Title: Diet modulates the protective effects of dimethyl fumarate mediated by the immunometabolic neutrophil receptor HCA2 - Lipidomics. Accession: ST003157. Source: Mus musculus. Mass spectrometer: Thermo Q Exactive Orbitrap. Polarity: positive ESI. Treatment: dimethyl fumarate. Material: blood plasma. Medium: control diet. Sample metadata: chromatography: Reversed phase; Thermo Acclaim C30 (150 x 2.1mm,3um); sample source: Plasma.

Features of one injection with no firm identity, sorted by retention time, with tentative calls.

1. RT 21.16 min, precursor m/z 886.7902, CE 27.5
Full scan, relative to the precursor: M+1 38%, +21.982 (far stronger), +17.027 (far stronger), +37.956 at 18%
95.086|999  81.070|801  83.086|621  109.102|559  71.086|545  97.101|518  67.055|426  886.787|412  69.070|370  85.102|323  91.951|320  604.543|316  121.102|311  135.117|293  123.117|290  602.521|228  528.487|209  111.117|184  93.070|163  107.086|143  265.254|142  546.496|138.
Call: Best ion formula, uncertain: C54H105NNaO6+. Another ion of the same compound would help confirm this.
Fragment ions: 886.787: C54H105NNaO6+ (precursor); 265.254: C18H33O+; 135.117: C10H15+; 123.117: C9H15+; 121.102: C9H13+; 111.117: C8H15+; 109.102: C8H13+; 107.086: C8H11+; 97.101: C7H13+; 95.086: C7H11+; 93.070: C7H9+; 85.102: C6H13+; 83.086: C6H11+; 81.070: C6H9+; 71.086: C5H11+; 69.070: C5H9+; 67.055: C5H7+

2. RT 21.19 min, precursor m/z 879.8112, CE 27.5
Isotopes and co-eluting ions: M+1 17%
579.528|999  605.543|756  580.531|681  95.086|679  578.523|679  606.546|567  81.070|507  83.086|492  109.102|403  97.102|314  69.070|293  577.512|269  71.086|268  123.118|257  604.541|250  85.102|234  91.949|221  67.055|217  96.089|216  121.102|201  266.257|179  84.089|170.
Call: Best ion formula, uncertain: C54H107N2O6+. Another ion of the same compound would help confirm this.
Fragment ions: 606.546: C38H72NO4+; 605.543: C38H71NO4+•; 580.531: C36H70NO4+; 577.512: C36H67NO4+•; 123.118: C9H15+; 121.102: C9H13+; 109.102: C8H13+; 97.102: C7H13+; 95.086: C7H11+; 85.102: C6H13+; 83.086: C6H11+; 81.070: C6H9+; 71.086: C5H11+; 69.070: C5H9+; 67.055: C5H7+

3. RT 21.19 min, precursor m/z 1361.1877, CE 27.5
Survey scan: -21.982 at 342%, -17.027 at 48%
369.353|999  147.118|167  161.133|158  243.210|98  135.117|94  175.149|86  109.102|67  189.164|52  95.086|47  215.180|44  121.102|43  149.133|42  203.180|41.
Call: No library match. Formula: undetermined. Fragments with one fitting formula: 161.133 C12H17+, 147.118 C11H15+, 135.117 C10H15+, 109.102 C8H13+.

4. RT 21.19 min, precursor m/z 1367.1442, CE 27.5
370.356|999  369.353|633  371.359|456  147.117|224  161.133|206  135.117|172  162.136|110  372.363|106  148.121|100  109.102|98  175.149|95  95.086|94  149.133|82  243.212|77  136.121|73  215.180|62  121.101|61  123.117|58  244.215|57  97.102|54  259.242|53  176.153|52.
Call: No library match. Formula: undetermined. Fragments with one fitting formula: 161.133 C12H17+, 149.133 C11H17+, 147.117 C11H15+, 135.117 C10H15+, 123.117 C9H15+, 121.101 C9H13+, 109.102 C8H13+, 97.102 C7H13+, 95.086 C7H11+. The spectrum may be mixed.

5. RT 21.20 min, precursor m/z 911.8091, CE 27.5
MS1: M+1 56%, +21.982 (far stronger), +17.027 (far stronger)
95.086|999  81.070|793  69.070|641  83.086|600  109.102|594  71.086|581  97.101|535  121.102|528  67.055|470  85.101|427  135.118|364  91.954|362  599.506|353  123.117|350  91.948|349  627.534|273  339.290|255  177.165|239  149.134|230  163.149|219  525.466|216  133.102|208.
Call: Best ion formula, uncertain: C59H107O6+. Another ion of the same compound would help confirm this.
Fragment ions: 627.534: C41H71O4+; 599.506: C39H67O4+; 525.466: C36H61O2+; 339.290: C21H39O3+; 177.165: C13H21+; 163.149: C12H19+; 149.134: C11H17+; 135.118: C10H15+; 133.102: C10H13+; 123.117: C9H15+; 121.102: C9H13+; 109.102: C8H13+; 97.101: C7H13+; 95.086: C7H11+; 85.101: C6H13+; 83.086: C6H11+; 81.070: C6H9+; 71.086: C5H11+; 69.070: C5H9+; 67.055: C5H7+

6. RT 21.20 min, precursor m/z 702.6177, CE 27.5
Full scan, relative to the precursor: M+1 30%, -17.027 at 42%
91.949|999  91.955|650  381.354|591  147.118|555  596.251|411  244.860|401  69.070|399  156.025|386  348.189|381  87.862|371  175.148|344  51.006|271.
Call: Ion formula C48H80NO2+; adduct and structure open. This scan alone may not settle the call. Some main peaks are unassigned, so the spectrum may be mixed.

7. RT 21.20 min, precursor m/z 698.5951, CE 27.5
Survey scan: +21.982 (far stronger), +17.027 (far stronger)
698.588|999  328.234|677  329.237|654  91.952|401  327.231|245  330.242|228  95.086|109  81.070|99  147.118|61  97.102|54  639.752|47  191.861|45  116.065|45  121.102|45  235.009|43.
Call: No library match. Formula: undetermined. Fragments with one fitting formula: 147.118 C11H15+, 121.102 C9H13+, 97.102 C7H13+, 95.086 C7H11+, 81.070 C6H9+.

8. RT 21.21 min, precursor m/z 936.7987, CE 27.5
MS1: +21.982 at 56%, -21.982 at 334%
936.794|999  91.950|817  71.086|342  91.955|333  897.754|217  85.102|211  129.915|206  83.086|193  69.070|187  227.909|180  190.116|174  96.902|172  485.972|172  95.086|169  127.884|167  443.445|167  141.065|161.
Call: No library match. Formula: undetermined. Fragments with one fitting formula: 95.086 C7H11+, 85.102 C6H13+, 83.086 C6H11+, 71.086 C5H11+, 69.070 C5H9+.

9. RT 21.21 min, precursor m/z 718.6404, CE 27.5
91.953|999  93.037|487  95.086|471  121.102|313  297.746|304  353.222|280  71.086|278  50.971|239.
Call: Best ion formula, uncertain: C46H85O5+. What was isolated is the M+1 isotope of that ion.

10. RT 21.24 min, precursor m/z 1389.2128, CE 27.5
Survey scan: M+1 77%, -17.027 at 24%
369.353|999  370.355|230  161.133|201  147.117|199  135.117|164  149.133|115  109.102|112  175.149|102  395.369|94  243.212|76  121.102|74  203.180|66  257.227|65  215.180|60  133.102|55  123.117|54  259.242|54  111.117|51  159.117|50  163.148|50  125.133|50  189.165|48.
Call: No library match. Formula: undetermined. Fragments with one fitting formula: 161.133 C12H17+, 149.133 C11H17+, 147.117 C11H15+, 135.117 C10H15+, 133.102 C10H13+, 123.117 C9H15+, 121.102 C9H13+, 111.117 C8H15+, 109.102 C8H13+.

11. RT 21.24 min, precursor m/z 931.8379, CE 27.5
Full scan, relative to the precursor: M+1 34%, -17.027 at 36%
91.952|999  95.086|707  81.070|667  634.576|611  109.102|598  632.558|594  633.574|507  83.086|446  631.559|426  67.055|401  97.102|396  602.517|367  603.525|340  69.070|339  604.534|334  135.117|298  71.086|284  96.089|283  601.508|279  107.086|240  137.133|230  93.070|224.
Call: Ion formula C58H111N2O6+; adduct and structure open. Another ion of the same compound would help confirm this.
Fragment ions: 634.576: C40H76NO4+; 633.574: C40H75NO4+•; 631.559: C40H73NO4+•; 604.534: C38H70NO4+; 603.525: C38H69NO4+•; 602.517: C38H68NO4+; 601.508: C38H67NO4+•; 137.133: C10H17+; 135.117: C10H15+; 109.102: C8H13+; 107.086: C8H11+; 97.102: C7H13+; 95.086: C7H11+; 93.070: C7H9+; 83.086: C6H11+; 81.070: C6H9+; 71.086: C5H11+; 69.070: C5H9+; 67.055: C5H7+

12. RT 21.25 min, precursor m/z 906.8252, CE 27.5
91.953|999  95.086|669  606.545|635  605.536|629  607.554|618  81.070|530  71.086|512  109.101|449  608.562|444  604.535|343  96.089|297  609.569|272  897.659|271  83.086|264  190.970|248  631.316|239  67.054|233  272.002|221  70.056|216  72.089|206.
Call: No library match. Formula: undetermined. Fragments with one fitting formula: 109.101 C8H13+, 95.086 C7H11+, 83.086 C6H11+, 81.070 C6H9+, 71.086 C5H11+, 67.054 C5H7+.

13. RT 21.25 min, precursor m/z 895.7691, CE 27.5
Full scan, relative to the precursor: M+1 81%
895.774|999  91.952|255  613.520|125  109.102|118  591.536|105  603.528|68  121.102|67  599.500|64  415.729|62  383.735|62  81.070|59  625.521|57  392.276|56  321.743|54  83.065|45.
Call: Ion formula C56H104NaO6+; adduct and structure open. This scan alone may not settle the call.

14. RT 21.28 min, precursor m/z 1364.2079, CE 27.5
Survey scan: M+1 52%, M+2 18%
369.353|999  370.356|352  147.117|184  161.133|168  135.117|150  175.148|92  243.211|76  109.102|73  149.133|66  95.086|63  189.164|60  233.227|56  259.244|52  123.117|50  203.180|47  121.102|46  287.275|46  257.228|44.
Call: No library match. Formula: undetermined. Fragments with one fitting formula: 161.133 C12H17+, 149.133 C11H17+, 147.117 C11H15+, 135.117 C10H15+, 109.102 C8H13+, 95.086 C7H11+.

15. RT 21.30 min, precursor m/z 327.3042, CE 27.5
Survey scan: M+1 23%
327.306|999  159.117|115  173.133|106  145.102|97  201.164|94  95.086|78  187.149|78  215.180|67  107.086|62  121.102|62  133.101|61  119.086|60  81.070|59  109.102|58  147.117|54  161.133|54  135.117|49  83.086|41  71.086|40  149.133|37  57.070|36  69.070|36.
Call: Best ion formula, uncertain: C24H39+.
Fragment ions: 327.306: C24H39+ (precursor); 215.180: C16H23+; 201.164: C15H21+; 187.149: C14H19+; 173.133: C13H17+; 161.133: C12H17+; 159.117: C12H15+; 149.133: C11H17+; 147.117: C11H15+; 145.102: C11H13+; 135.117: C10H15+; 133.101: C10H13+; 121.102: C9H13+; 119.086: C9H11+; 109.102: C8H13+; 107.086: C8H11+; 95.086: C7H11+; 83.086: C6H11+; 81.070: C6H9+; 71.086: C5H11+; 69.070: C5H9+; 57.070: C4H9+

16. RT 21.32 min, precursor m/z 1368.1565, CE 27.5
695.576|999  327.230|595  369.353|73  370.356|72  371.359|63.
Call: Best ion formula, uncertain: C94H152NaO4+. Another ion of the same compound would help confirm this. Some main peaks are unassigned, so the spectrum may be mixed.

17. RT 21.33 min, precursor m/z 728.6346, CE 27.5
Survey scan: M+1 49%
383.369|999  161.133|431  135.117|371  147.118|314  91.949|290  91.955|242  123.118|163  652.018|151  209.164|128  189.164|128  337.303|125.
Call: [M+NH4]+ of C50H78O2; a weak lead is CCC=CCC=CCC=CCC=CCC=CCCCCCC(=O)OC1CCC2(C)C(=CCC3C2CCC2(C)C(C(C)C=CC(C)C(C)C)CCC32)C1 or something close to it. Class: Steroids and steroid derivatives.
Candidates for C50H78O2 [M+NH4]+, with the chance of each: 0.31 CCC=CCC=CCC=CCC=CCC=CCCCCCC(=O)OC1CCC2(C)C(=CCC3C2CCC2(C)C(C(C)C=CC(C)C(C)C)CCC32)C1; 0.10 SE 28:1/22:6, CCC=CCC=CCC=CCC=CCC=CCC=CCCC(=O)OC1CCC2(C)C(=CCC3C2CCC2(C)C(C(C)CCC(C)C(C)C)CCC32)C1; 0.59 not listed
Fragment ions: 383.369: C28H47+; 189.164: C14H21+; 161.133: C12H17+; 147.118: C11H15+; 135.117: C10H15+; 123.118: C9H15+

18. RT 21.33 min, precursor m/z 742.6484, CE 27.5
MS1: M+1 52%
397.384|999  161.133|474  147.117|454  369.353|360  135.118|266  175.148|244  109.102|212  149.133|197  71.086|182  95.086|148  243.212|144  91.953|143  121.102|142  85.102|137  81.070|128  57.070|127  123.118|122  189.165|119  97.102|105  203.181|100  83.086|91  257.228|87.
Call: Likely SE 29:1/22:6, CCC=CCC=CCC=CCC=CCC=CCC=CCCC(=O)OC1CCC2(C)C(=CCC3C2CCC2(C)C(C(C)CCC(CC)C(C)C)CCC32)C1 or a close isomer (C51H80O2, [M+NH4]+). Class: Steroids and steroid derivatives.
Fragment ions: 397.384: C29H49+; 369.353: C27H45+; 257.228: C19H29+; 243.212: C18H27+; 203.181: C15H23+; 189.165: C14H21+; 175.148: C13H19+; 161.133: C12H17+; 149.133: C11H17+; 147.117: C11H15+; 135.118: C10H15+; 123.118: C9H15+; 121.102: C9H13+; 109.102: C8H13+; 97.102: C7H13+; 95.086: C7H11+; 85.102: C6H13+; 83.086: C6H11+; 81.070: C6H9+; 71.086: C5H11+; 57.070: C4H9+

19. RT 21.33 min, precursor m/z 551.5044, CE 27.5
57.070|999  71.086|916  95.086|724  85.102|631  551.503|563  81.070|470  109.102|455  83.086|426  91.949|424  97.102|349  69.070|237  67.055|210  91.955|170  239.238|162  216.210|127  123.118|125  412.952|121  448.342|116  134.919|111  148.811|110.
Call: Best ion formula, uncertain: C35H67O4+.
Fragment ions: 551.503: C35H67O4+ (precursor); 239.238: C16H31O+; 123.118: C9H15+; 109.102: C8H13+; 97.102: C7H13+; 95.086: C7H11+; 85.102: C6H13+; 83.086: C6H11+; 81.070: C6H9+; 71.086: C5H11+; 69.070: C5H9+; 67.055: C5H7+; 57.070: C4H9+

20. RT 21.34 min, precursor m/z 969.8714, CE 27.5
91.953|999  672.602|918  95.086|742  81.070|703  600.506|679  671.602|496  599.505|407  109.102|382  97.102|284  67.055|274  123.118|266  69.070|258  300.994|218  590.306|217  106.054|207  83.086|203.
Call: Best ion formula, uncertain: C62H114NO6+. What was isolated is the M+1 isotope of that ion.

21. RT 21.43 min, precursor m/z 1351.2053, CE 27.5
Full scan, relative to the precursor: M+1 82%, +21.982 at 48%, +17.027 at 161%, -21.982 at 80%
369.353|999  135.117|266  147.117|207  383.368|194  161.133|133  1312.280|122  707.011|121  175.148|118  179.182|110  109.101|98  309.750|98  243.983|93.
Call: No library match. Formula: undetermined. Fragments with one fitting formula: 161.133 C12H17+, 147.117 C11H15+, 135.117 C10H15+, 109.101 C8H13+.

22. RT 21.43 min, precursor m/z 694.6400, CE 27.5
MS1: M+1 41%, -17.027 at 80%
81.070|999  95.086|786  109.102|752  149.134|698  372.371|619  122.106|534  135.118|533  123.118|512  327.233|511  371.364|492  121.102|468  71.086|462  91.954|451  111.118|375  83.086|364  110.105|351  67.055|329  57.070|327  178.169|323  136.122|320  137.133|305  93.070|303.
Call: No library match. Formula: undetermined. Fragments with one fitting formula: 149.134 C11H17+, 137.133 C10H17+, 135.118 C10H15+, 123.118 C9H15+, 121.102 C9H13+, 111.118 C8H15+, 109.102 C8H13+, 95.086 C7H11+, 93.070 C7H9+, 83.086 C6H11+, 81.070 C6H9+, 71.086 C5H11+, 67.055 C5H7+, 57.070 C4H9+.
